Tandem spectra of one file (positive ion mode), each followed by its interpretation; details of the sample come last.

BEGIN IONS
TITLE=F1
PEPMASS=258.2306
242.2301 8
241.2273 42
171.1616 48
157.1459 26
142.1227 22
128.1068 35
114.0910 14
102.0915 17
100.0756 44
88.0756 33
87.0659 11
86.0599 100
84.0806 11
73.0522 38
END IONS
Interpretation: Unknown. RT = 10.2 min

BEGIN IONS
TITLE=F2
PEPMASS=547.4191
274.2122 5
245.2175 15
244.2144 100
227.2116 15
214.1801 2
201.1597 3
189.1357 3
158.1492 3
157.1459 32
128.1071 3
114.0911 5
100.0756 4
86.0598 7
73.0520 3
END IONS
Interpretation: Tentative composition C26H55N6O6+. RT = 9.3 min.
Peak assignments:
m/z 86.0598 C4H8NO+
m/z 114.0911 C6H12NO+
m/z 227.2116 C13H27N2O+
m/z 274.2122 C13H28N3O3+
Chance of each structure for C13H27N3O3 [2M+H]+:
0.30 Fragin, CCCCCCCC(=O)NCC(C(C)C)[N+]([O-])=NO
0.70 other

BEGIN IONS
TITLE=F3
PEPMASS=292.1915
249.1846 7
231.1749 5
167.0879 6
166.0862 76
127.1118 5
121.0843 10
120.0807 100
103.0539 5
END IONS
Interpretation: [M+H]+ of C17H25NO3; best candidate, uncertain: Phe-C8:0, CCCCCCCC(=O)NC(Cc1ccccc1)C(=O)O. Class: Carboxylic acids and derivatives. RT = 9.7 min.
Peak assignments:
m/z 103.0539 C8H7+
m/z 120.0807 C8H10N+
m/z 127.1118 C8H15O+
m/z 166.0862 C9H12NO2+
m/z 231.1749 C16H23O+ (loss of CH3NO2)
m/z 249.1846 C16H25O2+ (loss of HNCO)
Chance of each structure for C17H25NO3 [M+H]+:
0.56 Phe-C8:0, CCCCCCCC(=O)NC(Cc1ccccc1)C(=O)O
0.44 other

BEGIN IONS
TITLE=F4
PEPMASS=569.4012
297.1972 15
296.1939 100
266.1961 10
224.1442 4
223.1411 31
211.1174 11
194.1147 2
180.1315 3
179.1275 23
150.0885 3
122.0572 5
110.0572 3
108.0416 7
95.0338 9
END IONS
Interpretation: Tentative composition C26H54N6NaO6+. RT = 9.3 min.
Peak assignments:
m/z 95.0338 C2H7O4+
m/z 108.0416 C4H7NNaO+
m/z 122.0572 C5H9NNaO+
m/z 211.1174 C8H19O6+
m/z 223.1411 C10H20N2NaO2+
m/z 266.1961 C12H28NO5+
m/z 296.1939 C13H27N3NaO3+

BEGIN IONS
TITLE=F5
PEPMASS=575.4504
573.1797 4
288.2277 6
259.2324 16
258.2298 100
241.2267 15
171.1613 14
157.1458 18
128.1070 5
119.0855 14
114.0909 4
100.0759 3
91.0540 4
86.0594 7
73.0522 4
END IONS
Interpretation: Small ions: 119.0855 C9H11+, 86.0594 C4H8NO+. RT = 10.2 min

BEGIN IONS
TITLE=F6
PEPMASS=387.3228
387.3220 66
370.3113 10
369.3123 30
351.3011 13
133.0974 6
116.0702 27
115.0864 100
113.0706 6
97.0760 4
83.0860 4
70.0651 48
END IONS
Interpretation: [M+H]+ of C21H42N2O4; a weak lead is 3-hydroxyhexadecanoyl ornithine, CCCCCCCCCCCCCC(O)CC(=O)NC(CCCN)C(=O)O or something close to it. Class: Carboxylic acids and derivatives. RT = 10.3 min.
Peak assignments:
m/z 70.0651 C4H8N+
m/z 97.0760 C5H9N2+
m/z 113.0706 C5H9N2O+
m/z 115.0864 C5H11N2O+
m/z 116.0702 C5H10NO2+
m/z 133.0974 C5H13N2O2+
m/z 351.3011 C21H39N2O2+ (loss of 2 H2O)
m/z 387.3220 C21H43N2O4+ precursor
Chance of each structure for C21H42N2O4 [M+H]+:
0.56 3-hydroxyhexadecanoyl ornithine, CCCCCCCCCCCCCC(O)CC(=O)NC(CCCN)C(=O)O
0.44 other

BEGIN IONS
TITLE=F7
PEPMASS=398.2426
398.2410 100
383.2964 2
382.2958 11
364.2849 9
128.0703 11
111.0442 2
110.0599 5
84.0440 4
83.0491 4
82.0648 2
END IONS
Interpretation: [M+Na]+ of C21H33N3O3; best candidate, uncertain: CC(C)(C)C(=O)Nc1cc(NC(=O)C(C)(C)C)cc(NC(=O)C(C)(C)C)c1. Class: Benzene and substituted derivatives. This ion alone may not settle the call. RT = 9.7 min.
Peak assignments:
m/z 82.0648 C5H8N+
m/z 83.0491 C5H7O+
m/z 84.0440 C4H6NO+
m/z 110.0599 C6H8NO+
m/z 111.0442 C6H7O2+
m/z 128.0703 C6H10NO2+
m/z 398.2410 C21H33N3NaO3+ precursor

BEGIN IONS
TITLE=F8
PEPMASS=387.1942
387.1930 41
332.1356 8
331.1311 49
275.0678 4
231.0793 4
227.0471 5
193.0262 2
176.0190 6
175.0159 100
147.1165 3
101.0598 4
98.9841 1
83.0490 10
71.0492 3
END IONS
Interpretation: Candidate ion formulas, none certain: C24H28NaO3+, score 0.08. Losses from the precursor: C4H8 to 331.1311. Small ions: 83.0490 C5H7O+. RT = 9.9 min

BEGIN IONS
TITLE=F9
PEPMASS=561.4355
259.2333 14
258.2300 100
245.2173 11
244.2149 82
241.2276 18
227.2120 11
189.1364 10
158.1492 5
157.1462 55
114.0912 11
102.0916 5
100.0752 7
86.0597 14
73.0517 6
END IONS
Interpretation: Small ions: 114.0912 C6H12NO+, 102.0916 C5H12NO+, 100.0752 C5H10NO+, 86.0597 C4H8NO+. RT = 10.1 min

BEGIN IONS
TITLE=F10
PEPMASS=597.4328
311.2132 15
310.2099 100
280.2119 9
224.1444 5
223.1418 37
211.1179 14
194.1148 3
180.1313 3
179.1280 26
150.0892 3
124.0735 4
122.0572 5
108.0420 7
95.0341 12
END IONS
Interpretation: Tentative composition C28H58N6NaO6+. This ion alone may not settle the call. RT = 10.1 min.
Peak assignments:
m/z 95.0341 C2H7O4+
m/z 108.0420 C4H7NNaO+
m/z 122.0572 C5H9NNaO+
m/z 179.1280 C8H19O4+
m/z 223.1418 C10H20N2NaO2+
m/z 280.2119 C13H30NO5+
m/z 310.2099 C14H29N3NaO3+

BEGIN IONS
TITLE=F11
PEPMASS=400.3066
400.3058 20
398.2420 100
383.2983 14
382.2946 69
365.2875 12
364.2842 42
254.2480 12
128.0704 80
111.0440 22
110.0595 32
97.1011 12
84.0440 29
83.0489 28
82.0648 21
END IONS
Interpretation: Losses from the precursor: H2O to 382.2946, 2 H2O to 364.2842, C6H10O4 to 254.2480. Small ions: 128.0704 C6H10NO2+, 111.0440 C6H7O2+, 110.0595 C6H8NO+, 97.1011 C7H13+, 84.0440 C4H6NO+, 83.0489 C5H7O+, 82.0648 C5H8N+. RT = 9.7 min

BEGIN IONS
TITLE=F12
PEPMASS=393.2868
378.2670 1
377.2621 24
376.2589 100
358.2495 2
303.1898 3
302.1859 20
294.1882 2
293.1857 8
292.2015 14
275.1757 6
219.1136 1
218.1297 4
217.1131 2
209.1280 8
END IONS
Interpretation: [M+NH4]+ of C21H33N3O3; a weak lead is CC(C)(C)C(=O)Nc1cc(NC(=O)C(C)(C)C)cc(NC(=O)C(C)(C)C)c1 or something close to it. Class: Benzene and substituted derivatives. RT = 9.5 min.
Peak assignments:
m/z 209.1280 C11H17N2O2+
m/z 275.1757 C16H23N2O2+
m/z 292.2015 C16H26N3O2+
m/z 293.1857 C16H25N2O3+
m/z 376.2589 C21H34N3O3+ (loss of NH3)
Chance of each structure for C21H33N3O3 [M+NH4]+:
0.43 CC(C)(C)C(=O)Nc1cc(NC(=O)C(C)(C)C)cc(NC(=O)C(C)(C)C)c1
0.05 N-[3,5-bis(2-methylbutanoylamino)phenyl]-2-methylbutanamide, CCC(C)C(=O)Nc1cc(NC(=O)C(C)CC)cc(NC(=O)C(C)CC)c1
0.52 other

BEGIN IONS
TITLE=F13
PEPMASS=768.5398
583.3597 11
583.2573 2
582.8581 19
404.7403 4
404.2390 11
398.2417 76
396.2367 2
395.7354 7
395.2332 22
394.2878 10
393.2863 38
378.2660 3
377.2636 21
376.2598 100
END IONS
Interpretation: [2M+NH4]+ of C21H33N3O3; best candidate, uncertain: CC(C)(C)C(=O)Nc1cc(NC(=O)C(C)(C)C)cc(NC(=O)C(C)(C)C)c1. This ion alone may not settle the call. RT = 9.5 min.
Peak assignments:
m/z 376.2598 C21H34N3O3+
m/z 393.2863 C21H37N4O3+
m/z 395.2332 C24H31N2O3+
m/z 404.2390 C19H30N7O3+
m/z 583.3597 C31H47N6O5+

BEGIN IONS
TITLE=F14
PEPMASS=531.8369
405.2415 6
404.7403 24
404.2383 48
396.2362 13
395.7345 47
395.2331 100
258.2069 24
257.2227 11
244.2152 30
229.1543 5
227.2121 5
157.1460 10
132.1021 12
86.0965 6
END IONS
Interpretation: Small ions: 132.1021 C6H14NO2+, 86.0965 C5H12N+. RT = 9.4 min

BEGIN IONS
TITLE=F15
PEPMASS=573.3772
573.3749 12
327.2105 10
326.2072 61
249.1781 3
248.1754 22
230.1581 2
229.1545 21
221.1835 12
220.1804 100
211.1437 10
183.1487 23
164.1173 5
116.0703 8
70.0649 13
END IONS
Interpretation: Small ions: 116.0703 C5H10NO2+, 70.0649 C4H8N+. RT = 9.7 min

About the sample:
Organism: Burkholderia
Acquired on: impact
Strain: Burkholderia cenocepacia K56-2
Extract: solid-phase extraction
Medium: LB
Genotype: wild type
Dataset: Burkholderia trimethoprim LB
